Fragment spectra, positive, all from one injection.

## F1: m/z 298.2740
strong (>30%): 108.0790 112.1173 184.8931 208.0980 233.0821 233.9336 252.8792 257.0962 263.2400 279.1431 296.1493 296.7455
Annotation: Best ion formula, uncertain: C18H36NO2+. Observed at 9.9 min.

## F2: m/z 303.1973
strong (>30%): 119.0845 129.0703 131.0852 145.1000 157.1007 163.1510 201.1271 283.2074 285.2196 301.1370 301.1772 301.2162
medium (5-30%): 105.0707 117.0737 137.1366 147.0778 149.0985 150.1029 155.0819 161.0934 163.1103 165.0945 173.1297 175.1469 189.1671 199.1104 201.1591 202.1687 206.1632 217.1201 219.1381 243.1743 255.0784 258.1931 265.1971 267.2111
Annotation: Best ion formula, uncertain: C19H27O3+. Observed at 6.1 min.

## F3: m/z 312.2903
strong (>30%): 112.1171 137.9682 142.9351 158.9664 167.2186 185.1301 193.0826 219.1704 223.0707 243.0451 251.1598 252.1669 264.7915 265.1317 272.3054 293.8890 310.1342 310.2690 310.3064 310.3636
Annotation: Best ion formula, uncertain: C19H38NO2+. Observed at 9.5 min.

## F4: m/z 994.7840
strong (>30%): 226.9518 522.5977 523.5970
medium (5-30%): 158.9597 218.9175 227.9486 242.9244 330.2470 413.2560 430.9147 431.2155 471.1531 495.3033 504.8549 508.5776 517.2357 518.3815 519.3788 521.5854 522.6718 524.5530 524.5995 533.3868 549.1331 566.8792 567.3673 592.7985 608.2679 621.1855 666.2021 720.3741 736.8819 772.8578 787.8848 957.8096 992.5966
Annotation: Best ion formula, uncertain: C65H104NO6+. Much of the strong signal is not assigned to this ion. Observed at 10.1 min.

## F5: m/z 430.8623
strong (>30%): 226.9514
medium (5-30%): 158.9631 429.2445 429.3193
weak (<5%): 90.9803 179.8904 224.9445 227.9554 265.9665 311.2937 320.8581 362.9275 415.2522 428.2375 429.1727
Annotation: Reads as inorganic or metal-containing ion. Observed at 11.7 min.

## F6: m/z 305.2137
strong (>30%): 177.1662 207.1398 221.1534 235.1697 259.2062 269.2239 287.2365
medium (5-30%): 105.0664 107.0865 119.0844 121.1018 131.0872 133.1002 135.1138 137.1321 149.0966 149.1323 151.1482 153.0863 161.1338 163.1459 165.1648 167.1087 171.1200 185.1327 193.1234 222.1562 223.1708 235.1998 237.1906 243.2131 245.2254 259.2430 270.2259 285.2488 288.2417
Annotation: Best ion formula, uncertain: C19H29O3+. Observed at 8.1 min.
Annotated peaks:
- m/z 107.0865 C8H11+
- m/z 119.0844 C9H11+
- m/z 121.1018 C9H13+
- m/z 131.0872 C10H11+
- m/z 133.1002 C10H13+
- m/z 137.1321 C10H17+
- m/z 149.0966 C10H13O+
- m/z 149.1323 C11H17+
- m/z 151.1482 C11H19+
- m/z 161.1338 C12H17+
- m/z 165.1648 C12H21+
- m/z 185.1327 C14H17+
- m/z 193.1234 C12H17O2+
- m/z 207.1398 C13H19O2+ (C6H10O lost)
- m/z 221.1534 C14H21O2+ (C5H8O lost)
- m/z 223.1708 C14H23O2+ (C5H6O lost)
- m/z 235.1697 C15H23O2+ (C4H6O lost)
- m/z 243.2131 C18H27+ (CH2O3 lost)
- m/z 259.2062 C18H27O+ (CH2O2 lost)

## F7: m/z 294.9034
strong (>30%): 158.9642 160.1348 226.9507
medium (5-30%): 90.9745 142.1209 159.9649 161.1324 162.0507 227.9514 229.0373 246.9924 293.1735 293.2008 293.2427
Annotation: Reads as inorganic or metal-containing ion. Observed at 12.5 min.

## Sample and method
Organism or sample type: Cyanobacteria
Acquired on: maXis
Preparation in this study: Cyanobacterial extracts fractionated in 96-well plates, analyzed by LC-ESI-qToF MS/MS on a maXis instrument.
Method: LC-ESI-qToF MS/MS, maXis
Dataset: Cyanobacteria
